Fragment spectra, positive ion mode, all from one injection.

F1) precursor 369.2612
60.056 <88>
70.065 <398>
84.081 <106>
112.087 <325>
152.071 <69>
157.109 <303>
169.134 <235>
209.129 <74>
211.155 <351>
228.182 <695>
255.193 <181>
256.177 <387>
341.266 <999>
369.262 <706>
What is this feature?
Formula candidates: C17H33N6O3+ (score 0.82, explains 100%). Top candidate: [M+H]+ of C17H32N6O3. If C17H33N6O3+: assigned ions: 341.266 C16H33N6O2+, 256.177 C11H22N5O2+, 255.193 C11H23N6O+, 228.182 C10H22N5O+, 211.155 C10H19N4O+, 209.129 C11H17N2O2+, 169.134 C9H17N2O+, 157.109 C6H13N4O+, 152.071 C8H10NO2+, 112.087 C5H10N3+, 84.081 C5H10N+, 70.065 C4H8N+. Neutral losses: CO to 341.266. Retention time: 40 s.

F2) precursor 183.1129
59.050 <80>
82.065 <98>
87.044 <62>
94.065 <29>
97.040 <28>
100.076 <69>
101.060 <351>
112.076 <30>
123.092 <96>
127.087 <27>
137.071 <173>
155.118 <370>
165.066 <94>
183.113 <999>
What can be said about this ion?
Best ion formula, uncertain: C9H15N2O2+. Retention time: 35 s.
Assigned peaks: 183.113 C9H15N2O2+ precursor | 155.118 C8H15N2O+ | 137.071 C7H9N2O+ | 127.087 C6H11N2O+ | 123.092 C7H11N2+ | 112.076 C6H10NO+ | 101.060 C5H9O2+ | 100.076 C5H10NO+ | 97.040 C4H5N2O+ | 94.065 C6H8N+ | 87.044 C4H7O2+ | 82.065 C5H8N+ | 59.050 C3H7O+

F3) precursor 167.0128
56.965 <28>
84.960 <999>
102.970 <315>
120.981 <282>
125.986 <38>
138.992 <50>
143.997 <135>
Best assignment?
Reads as inorganic or metal-containing ion. Retention time: 15 s.

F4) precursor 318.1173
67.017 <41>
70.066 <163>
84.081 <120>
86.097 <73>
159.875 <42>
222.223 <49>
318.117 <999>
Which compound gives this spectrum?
Tentatively N6,N6-Dimethyladenosine, CN(C)c1ncnc2c1ncn2C1OC(CO)C(O)C1O (C12H17N5O4, [M+Na]+). Another ion of the same compound would help confirm this. Retention time: 56 s.
Assigned peaks: 318.117 C12H17N5NaO4+ precursor | 86.097 C5H12N+ | 84.081 C5H10N+ | 70.066 C4H8N+

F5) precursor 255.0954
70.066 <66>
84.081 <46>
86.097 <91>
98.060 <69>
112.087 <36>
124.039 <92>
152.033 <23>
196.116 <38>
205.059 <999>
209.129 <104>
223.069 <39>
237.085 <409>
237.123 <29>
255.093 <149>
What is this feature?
Formula candidates: C9H16N2NaO5+ (score 0.68, explains 67%). Top candidate: [M+Na]+ of C9H16N2O5. If C9H16N2NaO5+: peaks explained: 237.085 C9H14N2NaO4+, 124.039 C6H6NO2+, 98.060 C5H8NO+, 86.097 C5H12N+, 84.081 C5H10N+, 70.066 C4H8N+. Neutral losses: H2O to 237.085. Retention time: 40 s.

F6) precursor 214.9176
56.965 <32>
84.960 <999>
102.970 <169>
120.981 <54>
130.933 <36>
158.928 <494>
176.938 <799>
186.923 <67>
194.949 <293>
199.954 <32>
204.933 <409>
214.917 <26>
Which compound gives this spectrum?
Reads as inorganic or metal-containing ion. Retention time: 21 s.

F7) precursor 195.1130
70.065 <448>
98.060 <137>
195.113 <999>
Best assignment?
[M+H]+ of C10H14N2O2; a weak lead is O=C1C2CCCN2C(=O)C2CCCN12 or something close to it. Retention time: 41 s.
Assigned peaks: 195.113 C10H15N2O2+ precursor | 98.060 C5H8NO+ | 70.065 C4H8N+
Chance of each structure for C10H14N2O2 [M+H]+: O=C1C2CCCN2C(=O)C2CCCN12 0.65 | something else 0.35

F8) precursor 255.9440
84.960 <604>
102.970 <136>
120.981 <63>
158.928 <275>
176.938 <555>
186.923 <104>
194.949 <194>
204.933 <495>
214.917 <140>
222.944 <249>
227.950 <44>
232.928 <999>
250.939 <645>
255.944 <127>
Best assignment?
Reads as inorganic or metal-containing ion. Retention time: 15 s.

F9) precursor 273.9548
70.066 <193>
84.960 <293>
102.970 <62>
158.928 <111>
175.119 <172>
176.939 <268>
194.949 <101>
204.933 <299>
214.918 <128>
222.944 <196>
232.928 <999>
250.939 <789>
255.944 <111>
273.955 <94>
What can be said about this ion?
Reads as inorganic or metal-containing ion. Retention time: 20 s.

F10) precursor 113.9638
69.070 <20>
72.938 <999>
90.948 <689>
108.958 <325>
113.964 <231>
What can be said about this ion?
Likely iron adduct ion: FeC2H4NO+. Retention time: 73 s.

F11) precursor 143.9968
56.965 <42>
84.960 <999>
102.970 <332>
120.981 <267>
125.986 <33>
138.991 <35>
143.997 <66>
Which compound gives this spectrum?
Reads as inorganic or metal-containing ion. Retention time: 14 s.

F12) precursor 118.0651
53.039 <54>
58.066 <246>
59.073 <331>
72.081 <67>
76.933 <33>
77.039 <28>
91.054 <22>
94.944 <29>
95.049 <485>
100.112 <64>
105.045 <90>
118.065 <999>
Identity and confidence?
Composition C8H8N+; not identified further. Retention time: 50 s.

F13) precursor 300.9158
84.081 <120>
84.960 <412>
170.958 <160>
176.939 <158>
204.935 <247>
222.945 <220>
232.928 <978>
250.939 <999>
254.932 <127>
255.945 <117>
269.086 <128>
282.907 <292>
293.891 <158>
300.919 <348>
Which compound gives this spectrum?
Reads as inorganic or metal-containing ion. Retention time: 16 s.

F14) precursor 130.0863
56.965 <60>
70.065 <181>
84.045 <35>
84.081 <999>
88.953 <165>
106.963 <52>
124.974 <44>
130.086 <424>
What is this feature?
Tentatively Pipecolic acid, O=C(O)C1CCCCN1 (C6H11NO2, [M+H]+). Class: Carboxylic acids and derivatives. Retention time: 18 s.
Assigned peaks: 130.086 C6H12NO2+ precursor | 84.081 C5H10N+ | 70.065 C4H8N+
Chance of each structure for C6H11NO2 [M+H]+: Pipecolic acid, O=C(O)C1CCCCN1 0.60 | something else 0.40

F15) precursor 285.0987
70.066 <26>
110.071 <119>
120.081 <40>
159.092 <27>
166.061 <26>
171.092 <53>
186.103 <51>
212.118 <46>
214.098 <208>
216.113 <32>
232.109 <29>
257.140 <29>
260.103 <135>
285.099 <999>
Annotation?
Fragments with one fitting formula: 171.092 C11H11N2+, 159.092 C10H11N2+, 120.081 C8H10N+, 110.071 C5H8N3+, 70.066 C4H8N+. Commonly read as 120.081 (phenylalanine immonium), 110.071 (histidine immonium), though other structures fit. Retention time: 55 s.

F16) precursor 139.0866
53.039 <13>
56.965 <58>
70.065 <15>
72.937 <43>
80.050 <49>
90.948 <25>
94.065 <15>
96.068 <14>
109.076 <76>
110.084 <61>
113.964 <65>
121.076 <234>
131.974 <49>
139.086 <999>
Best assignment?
Likely formula C7H10N2O ([M+H]+, ion C7H11N2O+). Retention time: 44 s.
Assigned peaks: 139.086 C7H11N2O+ precursor | 121.076 C7H9N2+ | 109.076 C6H9N2+ | 94.065 C6H8N+ | 80.050 C5H6N+ | 70.065 C4H8N+ | 53.039 C4H5+

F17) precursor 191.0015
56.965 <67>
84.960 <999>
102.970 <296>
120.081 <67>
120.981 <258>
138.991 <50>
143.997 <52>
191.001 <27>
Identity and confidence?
Reads as inorganic or metal-containing ion. Retention time: 53 s.

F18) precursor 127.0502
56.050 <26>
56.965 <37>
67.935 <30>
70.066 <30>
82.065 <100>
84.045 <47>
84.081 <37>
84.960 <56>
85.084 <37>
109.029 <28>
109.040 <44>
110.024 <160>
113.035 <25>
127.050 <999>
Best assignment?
Tentatively Thymine, Cc1cnc(O)nc1O (C5H6N2O2, [M+H]+). Retention time: 29 s.

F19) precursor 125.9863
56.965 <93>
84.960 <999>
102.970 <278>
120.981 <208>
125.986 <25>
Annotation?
Likely calcium adduct ion: CaC3H4NO2+. Retention time: 13 s.

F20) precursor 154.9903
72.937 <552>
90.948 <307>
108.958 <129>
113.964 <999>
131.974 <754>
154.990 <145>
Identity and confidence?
Reads as inorganic or metal-containing ion. Retention time: 5 s.

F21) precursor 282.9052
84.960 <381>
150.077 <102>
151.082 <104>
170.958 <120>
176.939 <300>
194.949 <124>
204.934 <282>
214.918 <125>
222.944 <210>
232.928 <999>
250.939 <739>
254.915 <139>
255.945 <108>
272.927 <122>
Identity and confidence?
Reads as inorganic or metal-containing ion. Retention time: 17 s.

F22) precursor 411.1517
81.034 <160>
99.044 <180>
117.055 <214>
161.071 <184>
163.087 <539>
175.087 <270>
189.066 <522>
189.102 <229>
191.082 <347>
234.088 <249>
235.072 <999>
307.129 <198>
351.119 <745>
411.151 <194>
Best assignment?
Formula candidates: C17H23N4O8+ (score 0.75, explains 100%). Top candidate: [M+H]+ of C17H22N4O8. If C17H23N4O8+: main product ions: 351.119 C16H19N2O7+, 307.129 C15H19N2O5+, 235.072 C11H11N2O4+, 234.088 C11H12N3O3+, 191.082 C10H11N2O2+, 189.102 C11H13N2O+, 189.066 C10H9N2O2+, 175.087 C10H11N2O+, 163.087 C9H11N2O+, 161.071 C9H9N2O+, 117.055 C5H9O3+, 99.044 C5H7O2+, 81.034 C5H5O+. Retention time: 37 s.

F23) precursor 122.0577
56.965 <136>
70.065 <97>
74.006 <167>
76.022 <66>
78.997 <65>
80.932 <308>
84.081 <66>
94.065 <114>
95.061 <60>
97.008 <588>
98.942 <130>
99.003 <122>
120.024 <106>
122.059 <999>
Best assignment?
Fragments with one fitting formula: 70.065 C4H8N+. Commonly read as 70.065 (proline immonium), though other structures fit. Retention time: 32 s.

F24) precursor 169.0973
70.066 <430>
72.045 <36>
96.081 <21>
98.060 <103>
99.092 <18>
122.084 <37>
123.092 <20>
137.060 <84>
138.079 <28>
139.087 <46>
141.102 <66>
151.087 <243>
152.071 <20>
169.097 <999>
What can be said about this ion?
Tentatively Cyclo(-Ala-Pro), CC1N=C(O)C2CCCN2C1=O (C8H12N2O2, [M+H]+). Class: Carboxylic acids and derivatives. Retention time: 32 s.
Assigned peaks: 169.097 C8H13N2O2+ precursor | 152.071 C8H10NO2+ | 151.087 C8H11N2O+ | 141.102 C7H13N2O+ | 139.087 C7H11N2O+ | 123.092 C7H11N2+ | 99.092 C5H11N2+ | 98.060 C5H8NO+ | 96.081 C6H10N+ | 72.045 C3H6NO+ | 70.066 C4H8N+
Chance of each structure for C8H12N2O2 [M+H]+: Cyclo(-Ala-Pro), CC1N=C(O)C2CCCN2C1=O 0.67 | something else 0.33

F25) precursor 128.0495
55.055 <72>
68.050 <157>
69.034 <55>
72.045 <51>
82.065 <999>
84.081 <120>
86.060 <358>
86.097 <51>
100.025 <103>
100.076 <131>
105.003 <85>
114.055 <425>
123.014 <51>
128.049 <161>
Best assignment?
Composition C9H6N+; not identified further. Another ion of the same compound would help confirm this. Much of the strong signal is not assigned to this ion. Retention time: 48 s.

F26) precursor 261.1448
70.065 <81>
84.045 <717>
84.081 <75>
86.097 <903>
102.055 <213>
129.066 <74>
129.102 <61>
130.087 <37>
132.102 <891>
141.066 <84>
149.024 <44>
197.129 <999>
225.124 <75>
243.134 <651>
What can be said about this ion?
[M+H]+ of C11H20N2O5; a weak lead is Glu-Leu, CC(C)CC(NC(=O)C(N)CCC(=O)O)C(=O)O or something close to it. Class: Carboxylic acids and derivatives. Retention time: 39 s.
Assigned peaks: 243.134 C11H19N2O4+ | 225.124 C11H17N2O3+ | 197.129 C10H17N2O2+ | 141.066 C6H9N2O2+ | 132.102 C6H14NO2+ | 129.102 C6H13N2O+ | 129.066 C5H9N2O2+ | 102.055 C4H8NO2+ | 86.097 C5H12N+ | 84.081 C5H10N+ | 84.045 C4H6NO+ | 70.065 C4H8N+
Chance of each structure for C11H20N2O5 [M+H]+: Glu-Leu, CC(C)CC(NC(=O)C(N)CCC(=O)O)C(=O)O 0.35 | glutamylisoleucine, CCC(C)C(NC(=O)C(N)CCC(=O)O)C(=O)O 0.04 | something else 0.61

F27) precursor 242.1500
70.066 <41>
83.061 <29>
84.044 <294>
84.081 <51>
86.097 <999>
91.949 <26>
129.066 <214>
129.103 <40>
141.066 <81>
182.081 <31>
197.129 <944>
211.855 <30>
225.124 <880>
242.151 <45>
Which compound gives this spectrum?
[M+H]+ of C11H19N3O3; a weak lead is CC(C)CC1NC(=O)C(CCC(N)=O)NC1=O or something close to it. Class: Carboxylic acids and derivatives. Retention time: 60 s.
Assigned peaks: 242.151 C11H20N3O3+ precursor | 225.124 C11H17N2O3+ | 197.129 C10H17N2O2+ | 141.066 C6H9N2O2+ | 129.103 C6H13N2O+ | 129.066 C5H9N2O2+ | 86.097 C5H12N+ | 84.081 C5H10N+ | 84.044 C4H6NO+ | 70.066 C4H8N+
Chance of each structure for C11H19N3O3 [M+H]+: CC(C)CC1NC(=O)C(CCC(N)=O)NC1=O 0.64 | 3-(5-butan-2-yl-3,6-dioxopiperazin-2-yl)propanamide, CCC(C)C1NC(=O)C(CCC(N)=O)NC1=O (in silico) 0.03 | something else 0.33

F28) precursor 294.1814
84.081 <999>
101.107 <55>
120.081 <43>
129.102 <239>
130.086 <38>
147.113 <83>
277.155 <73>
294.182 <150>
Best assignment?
[M+H]+ of C15H23N3O3; a weak lead is Lysylphenylalanine, NCCCCC(N)C(=O)NC(Cc1ccccc1)C(=O)O or something close to it. Retention time: 27 s.
Assigned peaks: 294.182 C15H24N3O3+ precursor | 277.155 C15H21N2O3+ | 147.113 C6H15N2O2+ | 129.102 C6H13N2O+ | 120.081 C8H10N+ | 101.107 C5H13N2+ | 84.081 C5H10N+
Chance of each structure for C15H23N3O3 [M+H]+: Lysylphenylalanine, NCCCCC(N)C(=O)NC(Cc1ccccc1)C(=O)O 0.44 | phenylalanyllysine, NCCCCC(NC(=O)C(N)Cc1ccccc1)C(=O)O 0.06 | something else 0.50

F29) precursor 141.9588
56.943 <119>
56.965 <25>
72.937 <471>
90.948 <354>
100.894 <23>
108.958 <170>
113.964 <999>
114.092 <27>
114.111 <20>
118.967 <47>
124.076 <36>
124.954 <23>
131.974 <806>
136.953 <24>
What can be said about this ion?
Reads as inorganic or metal-containing ion. Retention time: 61 s.

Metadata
Study organism: Bacteria
Acquired on: Q Exactive
Run details: treatment: iron added; strain: JB182
Data set: Cheese culture extracts 20190516
Tags: cheese, bacteria, siderophore
Repository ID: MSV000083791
